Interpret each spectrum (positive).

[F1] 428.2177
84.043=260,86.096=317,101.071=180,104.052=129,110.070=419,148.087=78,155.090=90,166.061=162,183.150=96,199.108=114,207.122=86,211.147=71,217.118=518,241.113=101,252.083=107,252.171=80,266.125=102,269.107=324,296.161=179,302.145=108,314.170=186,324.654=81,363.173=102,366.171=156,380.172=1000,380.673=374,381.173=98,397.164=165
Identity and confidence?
Low-mass fragments fit 101.071 C4H9N2O+, 86.096 C5H12N+. Commonly read as 86.096 (leucine or isoleucine immonium), though other structures fit. Eluted at 2.3 min.

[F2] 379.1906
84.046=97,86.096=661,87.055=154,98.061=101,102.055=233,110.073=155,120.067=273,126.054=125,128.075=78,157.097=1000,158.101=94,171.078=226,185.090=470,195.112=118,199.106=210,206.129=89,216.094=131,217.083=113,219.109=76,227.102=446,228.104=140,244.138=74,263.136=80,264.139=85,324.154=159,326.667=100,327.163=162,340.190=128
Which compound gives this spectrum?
Low-mass fragments fit 102.055 C4H8NO2+, 98.061 C5H8NO+, 87.055 C3H7N2O+, 86.096 C5H12N+. Commonly read as 86.096 (leucine or isoleucine immonium), though other structures fit. Eluted at 2.3 min.

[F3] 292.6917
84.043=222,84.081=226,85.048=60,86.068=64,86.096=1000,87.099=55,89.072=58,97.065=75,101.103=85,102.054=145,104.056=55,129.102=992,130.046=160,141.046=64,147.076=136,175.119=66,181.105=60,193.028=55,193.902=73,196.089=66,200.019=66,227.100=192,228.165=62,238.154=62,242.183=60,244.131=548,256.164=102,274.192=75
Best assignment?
Low-mass fragments fit 89.072 C3H9N2O+, 86.096 C5H12N+, 84.081 C5H10N+. Commonly read as 86.096 (leucine or isoleucine immonium), 84.081 (lysine or pipecolate immonium), though other structures fit. Eluted at 2.2 min.

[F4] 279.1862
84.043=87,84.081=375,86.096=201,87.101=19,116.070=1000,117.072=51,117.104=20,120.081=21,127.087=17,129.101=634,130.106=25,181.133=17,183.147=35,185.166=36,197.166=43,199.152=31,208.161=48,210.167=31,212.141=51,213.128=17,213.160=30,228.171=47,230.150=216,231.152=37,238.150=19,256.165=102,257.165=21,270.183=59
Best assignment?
Tentative composition C19H23N2+. A better scan would help confirm this. Some main peaks are unassigned, so the spectrum may be mixed. Eluted at 2.2 min.

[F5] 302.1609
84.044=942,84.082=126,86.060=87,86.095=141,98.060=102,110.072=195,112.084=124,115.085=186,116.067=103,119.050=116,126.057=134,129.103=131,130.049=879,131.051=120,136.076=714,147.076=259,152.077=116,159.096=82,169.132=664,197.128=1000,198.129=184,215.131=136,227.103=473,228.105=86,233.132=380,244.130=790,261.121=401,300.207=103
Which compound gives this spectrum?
Low-mass fragments fit 136.076 C8H10NO+, 130.049 C5H8NO3+, 129.103 C6H13N2O+, 98.060 C5H8NO+, 86.060 C4H8NO+, 84.044 C4H6NO+. Commonly read as 136.076 (tyrosine immonium), 84.044 (glutamate or glutamine fragment), though other structures fit. Formula candidates: C15H20N5O2+ (score 0.44, explains 76%). Eluted at 2.3 min.

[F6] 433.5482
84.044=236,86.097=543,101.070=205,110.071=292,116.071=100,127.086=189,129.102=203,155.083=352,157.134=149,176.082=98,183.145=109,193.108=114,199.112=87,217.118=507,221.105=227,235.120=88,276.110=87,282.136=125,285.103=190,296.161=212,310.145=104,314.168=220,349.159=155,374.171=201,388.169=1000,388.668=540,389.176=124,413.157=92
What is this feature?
Low-mass fragments fit 116.071 C5H10NO2+, 101.070 C4H9N2O+, 86.097 C5H12N+, 84.044 C4H6NO+. Commonly read as 86.097 (leucine or isoleucine immonium), 84.044 (glutamate or glutamine fragment), though other structures fit. Eluted at 2.2 min.

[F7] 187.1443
84.081=951 C5H10N+,85.083=65,86.096=1000 C5H12N+,87.102=63,87.118=41,101.106=28,102.092=61 C5H12NO+ (loss of C4H7NO),102.110=55,112.073=21,128.049=27,129.101=193 C6H13N2O+ (loss of C3H6O),130.099=40,132.101=68 C6H14NO2+ (loss of C3H5N),133.104=22,141.122=29,147.115=94,152.138=14,180.132=17,181.952=35,187.141=91
Which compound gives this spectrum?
Ion C9H19N2O2+, likely [M+H]+ of C9H18N2O2; structure open. Likely class: Carboxylic acids and derivatives. Eluted at 2.2 min.

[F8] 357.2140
84.045=663 C4H6NO+,84.080=577 C5H10N+,86.097=1000 C5H12N+,87.101=102,101.070=95 C4H9N2O+,102.054=247 C4H8NO2+,115.085=228 C5H11N2O+,117.100=160,120.078=123,129.102=796 C6H13N2O+,130.050=268 C5H8NO3+,148.062=426 C8H8N2O+•,183.117=125 C14H15+,183.151=175,197.127=126 C10H17N2O2+,198.126=235 C14H16N+,200.143=147 C14H18N+,200.164=91 C11H22NO2+,210.163=112,213.141=133,226.118=709 C10H16N3O3+,228.143=128,228.169=175 C11H22N3O2+,242.145=151,268.126=114,296.245=111,297.235=100,339.198=214
Best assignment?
Ion C16H29N4O5+, likely [M+H]+ of C16H28N4O5; structure open. Eluted at 2.3 min.

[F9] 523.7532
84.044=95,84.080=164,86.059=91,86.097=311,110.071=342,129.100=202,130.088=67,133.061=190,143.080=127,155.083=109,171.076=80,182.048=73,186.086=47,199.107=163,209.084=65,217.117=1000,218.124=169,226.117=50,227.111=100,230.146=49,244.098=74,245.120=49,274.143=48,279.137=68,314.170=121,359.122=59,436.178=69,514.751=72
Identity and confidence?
Low-mass fragments fit 86.097 C5H12N+, 86.059 C4H8NO+, 84.080 C5H10N+. Commonly read as 86.097 (leucine or isoleucine immonium), 84.080 (lysine or pipecolate immonium), though other structures fit. Eluted at 2.3 min.

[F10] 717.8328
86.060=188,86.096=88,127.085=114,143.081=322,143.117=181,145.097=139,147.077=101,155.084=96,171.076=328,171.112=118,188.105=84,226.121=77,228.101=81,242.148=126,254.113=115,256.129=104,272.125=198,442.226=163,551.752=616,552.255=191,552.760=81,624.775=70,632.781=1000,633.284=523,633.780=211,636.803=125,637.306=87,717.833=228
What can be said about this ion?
Low-mass fragments fit 143.081 C6H11N2O2+, 86.096 C5H12N+, 86.060 C4H8NO+. Eluted at 2.2 min.

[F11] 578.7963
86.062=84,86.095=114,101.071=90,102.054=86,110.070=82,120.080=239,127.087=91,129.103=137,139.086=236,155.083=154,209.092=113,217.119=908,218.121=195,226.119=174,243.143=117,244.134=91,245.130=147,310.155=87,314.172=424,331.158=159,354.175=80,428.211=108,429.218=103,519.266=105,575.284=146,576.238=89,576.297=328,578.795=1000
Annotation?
Low-mass fragments fit 127.087 C6H11N2O+, 102.054 C4H8NO2+, 101.071 C4H9N2O+, 86.095 C5H12N+. Eluted at 2.2 min.

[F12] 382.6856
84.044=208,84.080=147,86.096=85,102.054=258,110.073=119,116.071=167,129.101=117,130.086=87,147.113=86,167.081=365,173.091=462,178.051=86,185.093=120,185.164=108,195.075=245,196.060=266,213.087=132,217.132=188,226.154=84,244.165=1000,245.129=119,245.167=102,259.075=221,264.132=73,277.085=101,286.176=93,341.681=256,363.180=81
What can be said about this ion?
Low-mass fragments fit 116.071 C5H10NO2+, 102.054 C4H8NO2+, 86.096 C5H12N+, 84.080 C5H10N+, 84.044 C4H6NO+. Commonly read as 84.044 (glutamate or glutamine fragment), though other structures fit. Eluted at 2.2 min.

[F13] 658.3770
86.096=330 C5H12N+,101.071=218 C4H9N2O+,127.088=124,129.103=100 C6H13N2O+,140.070=100 C7H10NO2+,143.082=86 C6H11N2O2+,155.082=83 C7H11N2O2+,169.133=78 C9H17N2O+,171.076=87 C7H11N2O3+,184.111=81 C13H14N+,197.128=127 C10H17N2O2+,212.103=132 C9H14N3O3+,215.139=567 C10H19N2O3+,217.119=96,229.155=233 C11H21N2O3+,230.114=93,314.172=176,316.189=142,325.187=133,328.224=366,331.156=81,426.234=207,444.246=1000 C19H34N5O7+,445.250=170,472.218=135 C22H34NO10+,640.367=139 C29H50N7O9+ (loss of H2O),656.328=85,658.377=272 C29H52N7O10+ (precursor)
Identity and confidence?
Tentative composition C29H52N7O10+. Eluted at 2.3 min.

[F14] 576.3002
84.046=96,98.060=108 C5H8NO+,101.071=96 C4H9N2O+,110.070=260 C5H8N3+,120.080=134 C8H10N+,155.092=368 C6H11N4O+,176.083=115,207.124=117,217.118=480 C9H17N2O4+,235.117=235,238.133=81 C15H16N3+,245.127=143 C14H17N2O2+,249.095=116 C10H17O7+,266.126=293 C16H16N3O+,314.170=1000 C14H24N3O5+,315.172=154,331.159=161 C13H23N4O6+,345.166=95 C15H25N2O7+,350.134=91 C16H20N3O6+,363.176=169,405.723=88,419.720=253,420.223=95 C20H30N5O5+,428.214=218,468.243=105 C21H34N5O7+,468.744=138,573.316=129,576.297=378 C28H42N5O8+ (precursor)
Identity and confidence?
Tentative composition C28H42N5O8+. A better scan would help confirm this. Eluted at 2.2 min.

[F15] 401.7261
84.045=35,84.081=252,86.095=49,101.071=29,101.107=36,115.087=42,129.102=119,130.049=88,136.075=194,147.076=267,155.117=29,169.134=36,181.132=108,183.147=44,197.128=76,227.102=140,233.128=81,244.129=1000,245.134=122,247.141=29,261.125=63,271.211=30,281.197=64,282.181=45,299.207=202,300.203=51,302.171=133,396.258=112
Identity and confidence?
Low-mass fragments fit 147.076 C5H11N2O3+, 130.049 C5H8NO3+, 84.081 C5H10N+. Commonly read as 84.081 (lysine or pipecolate immonium), though other structures fit. Eluted at 2.2 min.

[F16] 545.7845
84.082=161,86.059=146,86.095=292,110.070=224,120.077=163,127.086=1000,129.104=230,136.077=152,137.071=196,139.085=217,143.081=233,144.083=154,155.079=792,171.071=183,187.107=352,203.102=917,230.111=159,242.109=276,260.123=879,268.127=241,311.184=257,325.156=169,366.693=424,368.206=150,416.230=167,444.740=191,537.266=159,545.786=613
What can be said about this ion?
Low-mass fragments fit 86.059 C4H8NO+, 84.082 C5H10N+. Commonly read as 84.082 (lysine or pipecolate immonium), though other structures fit. Eluted at 2.2 min.

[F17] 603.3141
91.054=11,98.060=22,110.068=13,126.057=11,127.087=12,129.103=15,130.049=67 C5H8NO3+,136.074=84 C8H10NO+,137.078=14,147.076=152 C5H11N2O3+,148.080=17,155.081=14,169.133=99 C9H17N2O+,197.128=118 C10H17N2O2+,227.104=38,233.128=66 C13H17N2O2+,244.129=673 C10H18N3O4+,245.132=57,261.123=38 C14H17N2O3+,332.147=21,360.193=63,361.190=14,407.194=109,408.193=34,457.240=12,504.241=53 C24H34N5O7+ (loss of C5H9NO),505.248=21,603.314=1000 C29H43N6O8+ (precursor)
Best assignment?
Likely CC(C)C(N)C(=O)N1CCCC1C(=O)NC(Cc1ccc(O)cc1)C(=O)N1CCCC1C(=O)NC(CCC(N)=O)C(=O)O or a close isomer (C29H42N6O8, [M+H]+). Eluted at 2.3 min.
Structure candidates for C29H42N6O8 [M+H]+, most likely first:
- CC(C)C(N)C(=O)N1CCCC1C(=O)NC(Cc1ccc(O)cc1)C(=O)N1CCCC1C(=O)NC(CCC(N)=O)C(=O)O: 76%
- not listed: 24%

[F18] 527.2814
84.044=27,84.079=84 C5H10N+,86.059=158 C4H8NO+,86.096=121 C5H12N+,110.069=36,120.078=30,127.085=220 C6H11N2O+,128.090=64,143.081=138 C6H11N2O2+,143.116=64,155.080=159 C5H9N5O+•,156.084=37,169.097=33,171.074=110 C5H9N5O2+•,187.107=437 C8H15N2O3+,188.109=35,227.117=39,244.129=96 C10H18N3O4+,247.114=35,284.164=32,310.159=41 C11H24N3O7+,342.164=42 C15H24N3O6+,357.176=1000 C15H25N4O6+,358.177=160,359.182=27,524.287=129,525.290=51,527.279=28 C23H39N6O8+ (precursor)
Identity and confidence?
Ion C23H39N6O8+, likely [M+H]+ of C23H38N6O8; structure open. A better scan would help confirm this. Eluted at 2.2 min.
Structure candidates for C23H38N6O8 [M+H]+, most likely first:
- CC(C)CC(NC(=O)CN)C(=O)N1CC(O)CC1C(=O)NCC(=O)N1CCCC1C(=O)NC(C)C(=O)O (in silico): 7%
- CCC(C)C(NC(=O)CN)C(=O)N1CC(O)CC1C(=O)NCC(=O)N1CCCC1C(=O)NC(C)C(=O)O (in silico): 4%
- not listed: 89%

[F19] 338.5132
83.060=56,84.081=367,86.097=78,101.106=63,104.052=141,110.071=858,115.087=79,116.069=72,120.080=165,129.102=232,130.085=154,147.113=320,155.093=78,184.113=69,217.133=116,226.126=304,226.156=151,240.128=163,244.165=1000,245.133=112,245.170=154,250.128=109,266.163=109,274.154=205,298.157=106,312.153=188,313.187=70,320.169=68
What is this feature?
Low-mass fragments fit 115.087 C5H11N2O+, 86.097 C5H12N+, 84.081 C5H10N+. Commonly read as 84.081 (lysine or pipecolate immonium), though other structures fit. Eluted at 2.3 min.

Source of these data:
Study organism: Homo sapiens
MS platform: maXis
Study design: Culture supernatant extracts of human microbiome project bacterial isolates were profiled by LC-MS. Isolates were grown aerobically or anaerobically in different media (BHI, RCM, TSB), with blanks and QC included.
Material: culture supernatant
Medium: brain heart infusion broth
Method: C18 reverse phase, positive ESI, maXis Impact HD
Setting: aerobic
Strain: Enterococcus faecalis HH22
Extract: SPE, 100% methanol elution
Study: HMP cultures full set
Keywords: bacteria, cultures, gut
